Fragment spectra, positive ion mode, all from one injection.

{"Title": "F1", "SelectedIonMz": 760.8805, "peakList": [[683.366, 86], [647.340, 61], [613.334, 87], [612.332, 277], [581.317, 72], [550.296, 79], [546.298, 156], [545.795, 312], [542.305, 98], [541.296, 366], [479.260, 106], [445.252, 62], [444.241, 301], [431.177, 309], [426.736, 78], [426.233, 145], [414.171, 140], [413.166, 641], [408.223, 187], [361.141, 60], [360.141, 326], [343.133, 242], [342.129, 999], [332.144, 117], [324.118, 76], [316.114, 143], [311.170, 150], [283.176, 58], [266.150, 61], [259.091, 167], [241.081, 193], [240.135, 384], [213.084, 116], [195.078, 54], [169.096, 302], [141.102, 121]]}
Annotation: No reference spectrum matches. No formula scored well. It comes off at 2.8 min.

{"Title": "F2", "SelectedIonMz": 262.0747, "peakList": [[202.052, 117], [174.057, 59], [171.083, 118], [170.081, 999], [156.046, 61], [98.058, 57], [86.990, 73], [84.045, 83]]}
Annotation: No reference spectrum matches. Formula candidates: C10H16NO5S+ (score 0.10, explains 66%). It comes off at 3.4 min.

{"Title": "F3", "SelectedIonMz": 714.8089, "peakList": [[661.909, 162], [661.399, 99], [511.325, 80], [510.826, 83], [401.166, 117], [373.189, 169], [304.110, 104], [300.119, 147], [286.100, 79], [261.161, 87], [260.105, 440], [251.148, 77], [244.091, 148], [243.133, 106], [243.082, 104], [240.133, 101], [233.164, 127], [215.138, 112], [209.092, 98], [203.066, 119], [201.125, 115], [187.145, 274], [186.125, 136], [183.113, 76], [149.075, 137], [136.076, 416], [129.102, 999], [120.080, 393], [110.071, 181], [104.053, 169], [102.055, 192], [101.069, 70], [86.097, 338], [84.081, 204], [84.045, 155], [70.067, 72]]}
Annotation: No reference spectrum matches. No formula scored well. Small ions: 136.076 C8H10NO+, 120.080 C8H10N+, 102.055 C4H8NO2+, 86.097 C5H12N+, 84.081 C5H10N+, 84.045 C4H6NO+. It comes off at 3.9 min.

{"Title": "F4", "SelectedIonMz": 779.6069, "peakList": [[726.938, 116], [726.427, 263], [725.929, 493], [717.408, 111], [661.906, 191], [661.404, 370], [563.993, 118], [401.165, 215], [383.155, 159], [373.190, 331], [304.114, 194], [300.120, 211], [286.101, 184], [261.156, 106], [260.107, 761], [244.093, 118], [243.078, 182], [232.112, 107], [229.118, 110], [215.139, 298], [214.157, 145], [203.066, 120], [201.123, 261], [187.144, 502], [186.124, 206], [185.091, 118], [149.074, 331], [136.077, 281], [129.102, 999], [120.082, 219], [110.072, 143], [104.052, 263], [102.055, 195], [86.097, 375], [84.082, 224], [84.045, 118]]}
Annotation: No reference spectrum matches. No formula scored well. Small ions: 129.102 C6H13N2O+, 120.082 C8H10N+, 102.055 C4H8NO2+, 86.097 C5H12N+, 84.082 C5H10N+. It comes off at 3.9 min.

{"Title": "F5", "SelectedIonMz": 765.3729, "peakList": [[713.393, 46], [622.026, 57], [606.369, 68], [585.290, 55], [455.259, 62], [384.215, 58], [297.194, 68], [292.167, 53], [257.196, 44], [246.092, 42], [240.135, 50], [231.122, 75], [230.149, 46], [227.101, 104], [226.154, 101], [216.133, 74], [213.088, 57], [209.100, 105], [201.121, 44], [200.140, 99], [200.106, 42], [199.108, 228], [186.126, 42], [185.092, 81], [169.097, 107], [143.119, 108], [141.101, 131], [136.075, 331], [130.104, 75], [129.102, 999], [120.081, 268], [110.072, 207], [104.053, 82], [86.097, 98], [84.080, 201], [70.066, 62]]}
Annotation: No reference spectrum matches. No formula scored well. Small ions: 120.081 C8H10N+, 86.097 C5H12N+, 84.080 C5H10N+. It comes off at 4.4 min.

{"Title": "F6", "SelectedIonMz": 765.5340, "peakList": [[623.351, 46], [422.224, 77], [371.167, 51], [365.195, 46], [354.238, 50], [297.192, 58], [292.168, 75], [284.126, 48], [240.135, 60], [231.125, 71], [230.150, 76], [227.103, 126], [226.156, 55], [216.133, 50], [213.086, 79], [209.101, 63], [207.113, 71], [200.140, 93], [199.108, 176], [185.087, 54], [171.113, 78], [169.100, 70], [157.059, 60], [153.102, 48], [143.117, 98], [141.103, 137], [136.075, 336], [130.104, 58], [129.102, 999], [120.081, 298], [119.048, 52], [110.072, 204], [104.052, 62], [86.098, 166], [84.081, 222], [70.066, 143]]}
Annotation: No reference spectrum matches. No formula scored well. Small ions: 141.103 C7H13N2O+, 120.081 C8H10N+, 84.081 C5H10N+, 70.066 C4H8N+. It comes off at 4.4 min.

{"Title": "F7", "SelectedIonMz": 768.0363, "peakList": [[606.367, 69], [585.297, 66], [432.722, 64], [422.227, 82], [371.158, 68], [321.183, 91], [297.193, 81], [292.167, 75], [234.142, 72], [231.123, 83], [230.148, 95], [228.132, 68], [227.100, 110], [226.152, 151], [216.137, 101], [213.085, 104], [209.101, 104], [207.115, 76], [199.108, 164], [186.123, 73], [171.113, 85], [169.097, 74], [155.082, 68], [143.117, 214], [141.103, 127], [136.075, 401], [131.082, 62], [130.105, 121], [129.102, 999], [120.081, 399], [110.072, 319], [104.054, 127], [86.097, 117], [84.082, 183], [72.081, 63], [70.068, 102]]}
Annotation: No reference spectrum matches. No formula scored well. Small ions: 141.103 C7H13N2O+, 120.081 C8H10N+, 86.097 C5H12N+, 72.081 C4H10N+. It comes off at 4.4 min.

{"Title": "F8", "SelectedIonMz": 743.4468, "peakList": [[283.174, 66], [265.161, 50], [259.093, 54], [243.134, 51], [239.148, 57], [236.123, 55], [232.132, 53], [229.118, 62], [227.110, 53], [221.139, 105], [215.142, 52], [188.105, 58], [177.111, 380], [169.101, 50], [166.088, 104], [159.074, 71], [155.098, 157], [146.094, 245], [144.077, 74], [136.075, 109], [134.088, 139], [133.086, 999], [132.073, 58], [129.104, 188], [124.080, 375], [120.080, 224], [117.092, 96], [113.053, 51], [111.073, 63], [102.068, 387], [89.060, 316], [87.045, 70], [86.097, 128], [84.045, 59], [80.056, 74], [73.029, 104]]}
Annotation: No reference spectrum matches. No formula scored well. Small ions: 133.086 C6H13O3+, 120.080 C8H10N+, 117.092 C6H13O2+, 89.060 C4H9O2+, 87.045 C4H7O2+, 86.097 C5H12N+, 84.045 C4H6NO+, 73.029 C3H5O2+. It comes off at 4.7 min.

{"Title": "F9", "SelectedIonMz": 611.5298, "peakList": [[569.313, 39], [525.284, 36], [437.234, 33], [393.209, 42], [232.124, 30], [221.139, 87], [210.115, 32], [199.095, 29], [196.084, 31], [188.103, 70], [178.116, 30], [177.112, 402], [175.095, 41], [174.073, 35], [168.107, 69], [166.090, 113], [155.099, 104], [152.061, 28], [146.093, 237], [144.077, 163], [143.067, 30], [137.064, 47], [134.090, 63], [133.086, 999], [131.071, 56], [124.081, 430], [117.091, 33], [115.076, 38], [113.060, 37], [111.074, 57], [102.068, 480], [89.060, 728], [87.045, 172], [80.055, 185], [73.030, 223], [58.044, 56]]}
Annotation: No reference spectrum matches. No formula scored well. Small ions: 133.086 C6H13O3+, 131.071 C6H11O3+, 89.060 C4H9O2+, 87.045 C4H7O2+. It comes off at 4.9 min.

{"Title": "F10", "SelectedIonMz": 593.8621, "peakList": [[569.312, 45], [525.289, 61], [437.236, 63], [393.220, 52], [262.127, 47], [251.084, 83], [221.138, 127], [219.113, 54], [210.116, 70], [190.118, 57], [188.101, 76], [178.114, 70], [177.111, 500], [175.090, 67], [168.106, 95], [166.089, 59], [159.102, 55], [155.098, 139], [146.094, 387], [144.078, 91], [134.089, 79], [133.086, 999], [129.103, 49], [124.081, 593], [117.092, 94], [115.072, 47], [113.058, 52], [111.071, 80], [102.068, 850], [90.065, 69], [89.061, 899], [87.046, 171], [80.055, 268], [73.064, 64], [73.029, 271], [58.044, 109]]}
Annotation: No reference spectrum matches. No formula scored well. Small ions: 159.102 C8H15O3+, 117.092 C6H13O2+, 73.029 C3H5O2+. It comes off at 4.9 min.

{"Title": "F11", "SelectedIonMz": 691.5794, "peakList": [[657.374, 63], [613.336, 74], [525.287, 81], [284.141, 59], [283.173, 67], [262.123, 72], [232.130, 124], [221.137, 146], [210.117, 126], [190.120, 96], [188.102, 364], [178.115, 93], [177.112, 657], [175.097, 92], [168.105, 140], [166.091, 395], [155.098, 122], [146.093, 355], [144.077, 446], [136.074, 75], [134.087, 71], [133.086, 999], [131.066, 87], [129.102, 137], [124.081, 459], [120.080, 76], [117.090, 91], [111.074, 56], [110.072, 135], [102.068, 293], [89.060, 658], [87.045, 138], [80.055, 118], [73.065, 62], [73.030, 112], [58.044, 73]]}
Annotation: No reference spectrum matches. No formula scored well. Small ions: 133.086 C6H13O3+, 120.080 C8H10N+, 89.060 C4H9O2+, 73.065 C4H9O+. It comes off at 4.9 min.

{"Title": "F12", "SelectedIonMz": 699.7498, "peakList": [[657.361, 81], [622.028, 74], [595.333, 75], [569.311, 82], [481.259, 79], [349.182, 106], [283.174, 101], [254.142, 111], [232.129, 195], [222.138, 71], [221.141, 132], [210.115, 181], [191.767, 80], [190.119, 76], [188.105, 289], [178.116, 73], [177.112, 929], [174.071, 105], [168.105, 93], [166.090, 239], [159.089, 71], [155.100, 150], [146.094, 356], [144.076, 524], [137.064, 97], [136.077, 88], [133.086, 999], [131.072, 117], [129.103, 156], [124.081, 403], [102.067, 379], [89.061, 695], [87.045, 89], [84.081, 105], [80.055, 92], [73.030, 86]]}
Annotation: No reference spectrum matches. No formula scored well. Small ions: 144.076 C5H10N3O2+, 129.103 C6H13N2O+, 89.061 C4H9O2+, 87.045 C4H7O2+, 84.081 C5H10N+. It comes off at 4.9 min.

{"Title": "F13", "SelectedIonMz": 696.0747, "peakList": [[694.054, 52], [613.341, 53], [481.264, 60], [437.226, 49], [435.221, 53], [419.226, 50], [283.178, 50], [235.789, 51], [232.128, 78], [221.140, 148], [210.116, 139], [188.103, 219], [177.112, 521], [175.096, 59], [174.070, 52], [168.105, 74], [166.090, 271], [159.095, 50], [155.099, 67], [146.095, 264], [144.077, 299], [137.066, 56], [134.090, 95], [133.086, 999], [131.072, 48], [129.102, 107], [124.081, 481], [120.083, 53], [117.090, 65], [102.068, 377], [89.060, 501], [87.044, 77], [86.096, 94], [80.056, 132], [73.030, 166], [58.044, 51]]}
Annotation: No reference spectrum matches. No formula scored well. Small ions: 89.060 C4H9O2+, 87.044 C4H7O2+, 86.096 C5H12N+. It comes off at 4.9 min.

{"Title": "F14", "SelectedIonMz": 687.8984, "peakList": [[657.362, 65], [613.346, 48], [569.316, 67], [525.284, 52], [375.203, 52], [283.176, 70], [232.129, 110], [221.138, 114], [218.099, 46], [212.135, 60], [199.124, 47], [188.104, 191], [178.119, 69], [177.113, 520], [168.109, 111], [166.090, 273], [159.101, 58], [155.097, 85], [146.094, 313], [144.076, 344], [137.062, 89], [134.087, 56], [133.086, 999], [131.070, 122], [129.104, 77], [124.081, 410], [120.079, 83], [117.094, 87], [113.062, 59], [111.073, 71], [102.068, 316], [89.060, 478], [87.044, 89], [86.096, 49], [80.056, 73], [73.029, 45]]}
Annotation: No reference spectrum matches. No formula scored well. Small ions: 144.076 C5H10N3O2+, 89.060 C4H9O2+, 87.044 C4H7O2+. It comes off at 4.9 min.

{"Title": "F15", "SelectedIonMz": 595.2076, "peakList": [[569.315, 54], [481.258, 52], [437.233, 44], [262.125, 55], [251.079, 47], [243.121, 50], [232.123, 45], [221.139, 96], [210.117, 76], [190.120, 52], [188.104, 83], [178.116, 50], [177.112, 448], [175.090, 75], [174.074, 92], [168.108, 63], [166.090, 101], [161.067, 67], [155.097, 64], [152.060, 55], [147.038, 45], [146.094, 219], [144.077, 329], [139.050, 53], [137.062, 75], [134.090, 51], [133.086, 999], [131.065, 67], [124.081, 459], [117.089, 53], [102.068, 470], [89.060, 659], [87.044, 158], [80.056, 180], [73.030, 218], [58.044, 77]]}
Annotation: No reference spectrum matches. No formula scored well. Small ions: 139.050 C6H7N2O2+, 89.060 C4H9O2+, 87.044 C4H7O2+. It comes off at 4.9 min.

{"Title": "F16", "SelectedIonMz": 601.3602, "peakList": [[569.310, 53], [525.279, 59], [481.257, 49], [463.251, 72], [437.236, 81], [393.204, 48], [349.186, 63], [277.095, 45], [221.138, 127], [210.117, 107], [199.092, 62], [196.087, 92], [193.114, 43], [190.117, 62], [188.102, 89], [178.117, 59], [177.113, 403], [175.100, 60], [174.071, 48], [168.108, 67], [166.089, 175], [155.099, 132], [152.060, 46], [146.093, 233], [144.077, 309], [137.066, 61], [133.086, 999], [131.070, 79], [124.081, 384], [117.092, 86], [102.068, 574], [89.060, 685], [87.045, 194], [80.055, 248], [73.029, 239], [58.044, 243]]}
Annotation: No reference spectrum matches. No formula scored well. Small ions: 133.086 C6H13O3+, 117.092 C6H13O2+, 89.060 C4H9O2+, 73.029 C3H5O2+. It comes off at 4.9 min.

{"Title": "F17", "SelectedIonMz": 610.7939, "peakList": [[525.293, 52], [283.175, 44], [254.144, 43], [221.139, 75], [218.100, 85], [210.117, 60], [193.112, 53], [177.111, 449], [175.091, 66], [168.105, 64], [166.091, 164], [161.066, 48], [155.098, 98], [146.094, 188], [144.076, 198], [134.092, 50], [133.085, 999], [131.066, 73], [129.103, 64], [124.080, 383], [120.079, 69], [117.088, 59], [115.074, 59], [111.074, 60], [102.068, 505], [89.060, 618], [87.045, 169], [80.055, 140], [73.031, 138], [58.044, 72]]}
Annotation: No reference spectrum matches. No formula scored well. Small ions: 144.076 C5H10N3O2+, 89.060 C4H9O2+. It comes off at 5.0 min.

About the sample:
Sample origin: Homo sapiens
Mass spectrometer: impact
Clinical group: inflammatory bowel disease
Material: intestinal biopsy
MassIVE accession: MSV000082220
